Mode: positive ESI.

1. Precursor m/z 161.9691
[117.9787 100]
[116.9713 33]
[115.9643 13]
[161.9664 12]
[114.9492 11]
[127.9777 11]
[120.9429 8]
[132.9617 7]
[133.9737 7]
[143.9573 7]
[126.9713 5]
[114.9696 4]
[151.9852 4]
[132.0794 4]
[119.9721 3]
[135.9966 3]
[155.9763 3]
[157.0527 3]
Reads as inorganic or metal-containing ion. Estimated probability 0.80. Retention 614 s.

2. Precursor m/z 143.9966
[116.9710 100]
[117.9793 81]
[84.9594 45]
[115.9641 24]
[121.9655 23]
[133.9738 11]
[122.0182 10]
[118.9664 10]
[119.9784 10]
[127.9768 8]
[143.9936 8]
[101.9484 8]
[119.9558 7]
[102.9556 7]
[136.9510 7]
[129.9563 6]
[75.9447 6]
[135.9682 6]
Reads as inorganic or metal-containing ion. Estimated probability 0.80. Retention 616 s.

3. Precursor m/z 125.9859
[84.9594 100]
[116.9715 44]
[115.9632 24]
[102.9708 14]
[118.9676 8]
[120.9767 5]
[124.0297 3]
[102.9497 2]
Reads as inorganic or metal-containing ion. Estimated probability 0.80. Retention 616 s.

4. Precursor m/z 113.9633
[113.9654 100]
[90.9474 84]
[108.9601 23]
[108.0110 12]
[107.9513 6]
Probably not a sample metabolite as such: iron adduct ion, FeC2H4NO+. Estimated probability 0.94. Retention 620 s.

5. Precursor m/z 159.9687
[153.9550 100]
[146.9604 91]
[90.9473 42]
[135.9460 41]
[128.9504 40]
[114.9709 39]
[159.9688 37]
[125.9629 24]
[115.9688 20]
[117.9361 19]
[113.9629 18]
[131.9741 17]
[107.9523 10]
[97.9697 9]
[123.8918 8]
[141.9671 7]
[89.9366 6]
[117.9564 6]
Reads as inorganic or metal-containing ion. Estimated probability 0.80. Retention 620 s.

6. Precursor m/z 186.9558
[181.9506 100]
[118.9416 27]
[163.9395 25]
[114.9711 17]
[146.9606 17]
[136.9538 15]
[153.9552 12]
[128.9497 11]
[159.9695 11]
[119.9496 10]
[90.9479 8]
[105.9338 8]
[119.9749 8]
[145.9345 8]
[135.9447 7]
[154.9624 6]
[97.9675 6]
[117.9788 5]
Reads as inorganic or metal-containing ion. Estimated probability 0.80. Retention 621 s.

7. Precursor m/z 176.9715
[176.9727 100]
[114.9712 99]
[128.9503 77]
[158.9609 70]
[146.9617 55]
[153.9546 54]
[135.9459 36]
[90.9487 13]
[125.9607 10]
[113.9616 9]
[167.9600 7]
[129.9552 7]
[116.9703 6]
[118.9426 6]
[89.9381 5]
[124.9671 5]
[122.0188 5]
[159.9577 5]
Reads as inorganic or metal-containing ion. Estimated probability 0.80. Retention 622 s.

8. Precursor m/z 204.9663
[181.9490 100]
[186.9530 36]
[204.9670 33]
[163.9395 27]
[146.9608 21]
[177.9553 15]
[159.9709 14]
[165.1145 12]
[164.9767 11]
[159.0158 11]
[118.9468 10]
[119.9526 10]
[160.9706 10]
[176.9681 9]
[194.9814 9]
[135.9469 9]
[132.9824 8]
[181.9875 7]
Reads as inorganic or metal-containing ion. Estimated probability 0.65. Retention 623 s.

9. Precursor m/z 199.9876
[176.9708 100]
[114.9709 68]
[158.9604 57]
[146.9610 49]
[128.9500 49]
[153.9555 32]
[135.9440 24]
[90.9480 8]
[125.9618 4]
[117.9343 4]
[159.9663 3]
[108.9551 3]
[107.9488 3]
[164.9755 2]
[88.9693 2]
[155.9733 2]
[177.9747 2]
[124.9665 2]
Reads as inorganic or metal-containing ion. Estimated probability 0.80. Retention 623 s.

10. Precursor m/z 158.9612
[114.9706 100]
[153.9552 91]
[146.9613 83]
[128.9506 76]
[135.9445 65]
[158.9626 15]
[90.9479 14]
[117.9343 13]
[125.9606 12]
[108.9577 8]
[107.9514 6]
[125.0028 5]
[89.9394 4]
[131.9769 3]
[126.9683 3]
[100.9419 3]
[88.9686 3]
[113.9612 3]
Reads as inorganic or metal-containing ion. Estimated probability 0.80. Retention 623 s.

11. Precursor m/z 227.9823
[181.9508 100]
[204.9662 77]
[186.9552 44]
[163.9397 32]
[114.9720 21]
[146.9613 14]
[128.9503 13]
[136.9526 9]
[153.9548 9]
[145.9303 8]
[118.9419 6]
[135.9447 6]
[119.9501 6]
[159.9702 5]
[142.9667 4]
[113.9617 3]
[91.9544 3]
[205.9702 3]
Reads as inorganic or metal-containing ion. Estimated probability 0.80. Retention 626 s.

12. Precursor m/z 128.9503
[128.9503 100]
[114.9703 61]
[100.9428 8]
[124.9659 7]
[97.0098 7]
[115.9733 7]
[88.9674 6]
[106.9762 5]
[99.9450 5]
Probably not a sample metabolite as such: iron adduct ion, FeC2H3NO2+. Estimated probability 0.97. Retention 626 s.

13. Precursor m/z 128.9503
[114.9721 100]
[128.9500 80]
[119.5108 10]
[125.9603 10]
Ion formula probably C2H3Cl2O2+. This scan alone may not settle the call. Some main peaks are unassigned, so the spectrum may be mixed. Retention 627 s.

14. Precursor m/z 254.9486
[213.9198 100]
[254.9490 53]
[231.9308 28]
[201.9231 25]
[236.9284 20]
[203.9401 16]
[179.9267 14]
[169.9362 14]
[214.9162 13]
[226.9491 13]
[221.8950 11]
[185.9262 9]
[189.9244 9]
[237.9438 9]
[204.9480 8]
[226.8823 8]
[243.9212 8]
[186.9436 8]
Reads as inorganic or metal-containing ion. Estimated probability 0.65. Retention 627 s.

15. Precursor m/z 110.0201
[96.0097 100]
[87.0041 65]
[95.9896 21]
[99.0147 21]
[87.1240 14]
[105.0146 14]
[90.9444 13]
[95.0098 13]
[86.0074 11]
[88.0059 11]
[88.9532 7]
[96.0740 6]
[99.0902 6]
Probably not a sample metabolite as such: magnesium adduct ion, MgC2H4N3O+. This scan alone may not settle the call. Estimated probability 0.90. Retention 631 s.

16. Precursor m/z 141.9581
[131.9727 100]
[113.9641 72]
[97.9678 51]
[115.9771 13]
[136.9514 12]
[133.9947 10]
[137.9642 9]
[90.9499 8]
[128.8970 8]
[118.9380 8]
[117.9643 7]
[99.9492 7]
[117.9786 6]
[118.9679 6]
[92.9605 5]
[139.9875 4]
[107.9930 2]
Reads as inorganic or metal-containing ion. Estimated probability 0.80. Retention 631 s.

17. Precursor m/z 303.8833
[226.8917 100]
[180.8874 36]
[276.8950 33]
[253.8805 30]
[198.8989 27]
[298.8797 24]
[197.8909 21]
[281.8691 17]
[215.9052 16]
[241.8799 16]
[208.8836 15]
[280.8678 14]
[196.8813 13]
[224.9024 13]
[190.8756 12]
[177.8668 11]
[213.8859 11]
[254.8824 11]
Reads as inorganic or metal-containing ion. Estimated probability 0.80. Retention 632 s.

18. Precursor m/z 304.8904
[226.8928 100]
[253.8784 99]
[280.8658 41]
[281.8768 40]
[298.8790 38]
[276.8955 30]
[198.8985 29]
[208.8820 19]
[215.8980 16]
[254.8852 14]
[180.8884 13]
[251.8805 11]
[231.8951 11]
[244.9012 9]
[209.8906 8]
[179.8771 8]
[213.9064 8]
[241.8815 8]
Reads as inorganic or metal-containing ion. Estimated probability 0.80. Retention 635 s.

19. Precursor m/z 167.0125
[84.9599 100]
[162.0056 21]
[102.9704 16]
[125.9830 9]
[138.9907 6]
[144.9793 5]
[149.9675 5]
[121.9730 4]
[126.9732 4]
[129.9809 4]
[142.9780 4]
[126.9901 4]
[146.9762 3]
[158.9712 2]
Reads as inorganic or metal-containing ion. Estimated probability 0.80. Retention 635 s.

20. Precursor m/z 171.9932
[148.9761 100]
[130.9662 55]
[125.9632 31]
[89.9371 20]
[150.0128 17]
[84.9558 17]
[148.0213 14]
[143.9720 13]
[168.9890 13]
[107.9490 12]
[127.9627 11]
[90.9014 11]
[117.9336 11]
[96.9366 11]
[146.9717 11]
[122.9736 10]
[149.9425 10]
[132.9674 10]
Reads as inorganic or metal-containing ion. Estimated probability 0.80. Retention 636 s.

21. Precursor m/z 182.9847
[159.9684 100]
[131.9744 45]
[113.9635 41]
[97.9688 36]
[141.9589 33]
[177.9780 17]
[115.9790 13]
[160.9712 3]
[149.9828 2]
Reads as inorganic or metal-containing ion. Estimated probability 0.80. Retention 639 s.

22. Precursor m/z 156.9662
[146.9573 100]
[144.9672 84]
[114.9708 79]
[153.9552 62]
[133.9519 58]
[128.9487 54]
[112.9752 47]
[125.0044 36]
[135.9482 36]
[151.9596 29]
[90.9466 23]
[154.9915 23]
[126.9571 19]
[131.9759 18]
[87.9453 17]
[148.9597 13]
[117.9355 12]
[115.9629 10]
Reads as inorganic or metal-containing ion. Estimated probability 0.80. Retention 639 s.

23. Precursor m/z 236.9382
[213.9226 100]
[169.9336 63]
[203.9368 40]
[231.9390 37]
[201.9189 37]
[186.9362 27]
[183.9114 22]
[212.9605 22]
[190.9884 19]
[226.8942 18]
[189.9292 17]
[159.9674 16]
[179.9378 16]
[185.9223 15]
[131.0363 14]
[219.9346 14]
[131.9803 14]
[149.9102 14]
Reads as inorganic or metal-containing ion. Estimated probability 0.65. Retention 640 s.

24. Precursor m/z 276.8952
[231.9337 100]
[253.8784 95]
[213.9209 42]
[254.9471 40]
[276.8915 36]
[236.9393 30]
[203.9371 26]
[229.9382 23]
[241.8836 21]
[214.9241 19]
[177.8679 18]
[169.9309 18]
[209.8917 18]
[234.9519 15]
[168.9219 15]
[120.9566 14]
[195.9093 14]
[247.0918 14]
Reads as inorganic or metal-containing ion. Estimated probability 0.65. Retention 642 s.

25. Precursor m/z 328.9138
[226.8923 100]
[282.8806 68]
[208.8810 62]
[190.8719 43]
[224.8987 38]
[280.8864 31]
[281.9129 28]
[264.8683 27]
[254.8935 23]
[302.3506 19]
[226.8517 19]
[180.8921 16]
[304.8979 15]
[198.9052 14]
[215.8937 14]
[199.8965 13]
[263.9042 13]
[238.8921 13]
Reads as inorganic or metal-containing ion. Estimated probability 0.65. Retention 646 s.

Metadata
Source: Homo sapiens
Instrument: maXis
Sample: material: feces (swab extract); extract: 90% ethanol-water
Dataset: AMG Veg 500 09222016
Tags: fecal, American Gut, plant eaters
Accession: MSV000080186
